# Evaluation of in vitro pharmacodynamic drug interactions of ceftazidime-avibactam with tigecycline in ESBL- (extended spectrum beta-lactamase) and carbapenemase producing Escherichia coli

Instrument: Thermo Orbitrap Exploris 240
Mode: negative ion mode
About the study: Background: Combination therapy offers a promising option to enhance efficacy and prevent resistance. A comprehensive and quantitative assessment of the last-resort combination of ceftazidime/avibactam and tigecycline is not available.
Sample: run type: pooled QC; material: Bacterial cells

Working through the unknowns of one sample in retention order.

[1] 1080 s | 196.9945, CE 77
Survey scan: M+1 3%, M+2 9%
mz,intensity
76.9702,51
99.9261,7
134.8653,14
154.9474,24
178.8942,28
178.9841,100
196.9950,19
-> Reads as inorganic or metal-containing ion. (p = 0.80)

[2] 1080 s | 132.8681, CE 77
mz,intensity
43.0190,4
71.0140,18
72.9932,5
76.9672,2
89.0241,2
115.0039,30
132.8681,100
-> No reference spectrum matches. No confident formula.

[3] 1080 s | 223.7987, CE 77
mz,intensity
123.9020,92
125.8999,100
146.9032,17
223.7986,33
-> Reads as inorganic or metal-containing ion. This scan alone may not settle the call. (p = 0.78)

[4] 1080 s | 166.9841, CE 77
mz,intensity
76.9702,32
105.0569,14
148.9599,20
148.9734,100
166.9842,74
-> Tentative composition C4H7O3S2-. This scan alone may not settle the call. (p = 0.77).
Peaks: 76.9702: CHO2S- (loss of C3H6OS); 148.9734: C4H5O2S2- (loss of H2O); 166.9842: C4H7O3S2- (precursor)

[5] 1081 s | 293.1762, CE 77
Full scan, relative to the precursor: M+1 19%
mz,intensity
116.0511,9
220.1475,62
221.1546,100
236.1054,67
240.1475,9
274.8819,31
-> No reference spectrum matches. Formula candidates: C17H25O4- 0.88.

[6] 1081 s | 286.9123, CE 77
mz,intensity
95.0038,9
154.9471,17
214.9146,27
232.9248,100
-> Reads as inorganic or metal-containing ion. This scan alone may not settle the call. (p = 0.78)

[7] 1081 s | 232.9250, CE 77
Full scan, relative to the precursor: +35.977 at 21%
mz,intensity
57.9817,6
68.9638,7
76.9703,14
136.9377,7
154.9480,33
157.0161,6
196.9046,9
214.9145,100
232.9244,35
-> Reads as inorganic or metal-containing ion. (p = 0.80)

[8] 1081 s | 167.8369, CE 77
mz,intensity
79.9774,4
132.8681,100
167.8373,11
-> Reads as inorganic or metal-containing ion. This scan alone may not settle the call. (p = 0.78)

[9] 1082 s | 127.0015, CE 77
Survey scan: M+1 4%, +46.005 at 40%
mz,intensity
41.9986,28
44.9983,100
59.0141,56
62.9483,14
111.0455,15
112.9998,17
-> Likely salt cluster ion: C3H4O4Na-. (p = 0.97)

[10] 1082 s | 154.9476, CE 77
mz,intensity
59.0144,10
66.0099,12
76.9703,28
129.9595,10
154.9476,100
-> Tentative composition C2H3O4S2-. This scan alone may not settle the call. (p = 0.82) The spectrum may be mixed.
Peaks: 59.0144: C2H3O2- (loss of O2S2); 76.9703: CHO2S- (loss of CH2O2S); 154.9476: C2H3O4S2- (precursor)

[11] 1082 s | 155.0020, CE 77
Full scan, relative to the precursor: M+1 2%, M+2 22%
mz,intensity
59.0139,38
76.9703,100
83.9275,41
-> Tentative composition C3H7O5S-. (p = 0.89).
Peaks: 59.0139: C2H3O2- (loss of CH4O3S); 76.9703: CHO2S- (loss of C2H6O3)
Ranked candidates for C3H8O5S [M-H]-: methyl 2,2-dihydroxyethanesulfonate, COS(=O)(=O)CC(O)O, p=14%; something else, p=86%

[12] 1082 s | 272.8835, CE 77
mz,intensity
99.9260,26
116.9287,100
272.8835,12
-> Reads as inorganic or metal-containing ion. (p = 0.65)

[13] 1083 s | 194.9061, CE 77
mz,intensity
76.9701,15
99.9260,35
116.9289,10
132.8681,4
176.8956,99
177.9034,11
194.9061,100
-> Reads as inorganic or metal-containing ion. (p = 0.80)

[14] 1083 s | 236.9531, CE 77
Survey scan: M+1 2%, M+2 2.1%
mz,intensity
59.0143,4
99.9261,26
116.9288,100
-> Reads as inorganic or metal-containing ion. This scan alone may not settle the call. (p = 0.78)

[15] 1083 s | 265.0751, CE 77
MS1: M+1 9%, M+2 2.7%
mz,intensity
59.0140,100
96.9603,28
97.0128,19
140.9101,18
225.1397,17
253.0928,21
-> Tentative composition C10H17O6S-. (p = 0.51).
Peaks: 59.0140: C2H3O2-; 96.9603: HO4S-; 97.0128: C5H5S-
